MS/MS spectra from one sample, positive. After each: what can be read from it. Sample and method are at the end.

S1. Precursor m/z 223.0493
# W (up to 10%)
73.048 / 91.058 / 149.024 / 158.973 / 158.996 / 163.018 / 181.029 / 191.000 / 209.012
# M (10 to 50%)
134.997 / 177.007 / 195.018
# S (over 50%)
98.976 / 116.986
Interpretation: Reads as calcium adduct ion (CaC7H14NO3Na+). Observed at 5.9 min.

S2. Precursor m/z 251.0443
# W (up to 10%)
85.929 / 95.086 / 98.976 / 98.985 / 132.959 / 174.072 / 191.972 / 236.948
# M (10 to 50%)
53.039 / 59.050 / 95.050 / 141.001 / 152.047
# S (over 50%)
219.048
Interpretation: Low-mass fragments fit 95.050 C6H7O+, 59.050 C3H7O+. No formula scored well. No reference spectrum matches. Observed at 5.9 min.

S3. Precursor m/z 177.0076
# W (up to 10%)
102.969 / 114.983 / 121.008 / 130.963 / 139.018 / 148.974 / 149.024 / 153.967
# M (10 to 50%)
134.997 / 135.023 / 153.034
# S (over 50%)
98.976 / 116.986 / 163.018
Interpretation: Reads as calcium adduct ion (CaC4H9O5+). Observed at 5.9 min.

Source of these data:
MS platform: Q Exactive
Run details: run type: blank
Project: Tiny Earth JGI strains Batch 1
Tags: Tiny Earth, JGI, Antibiotic Discovery
Accession: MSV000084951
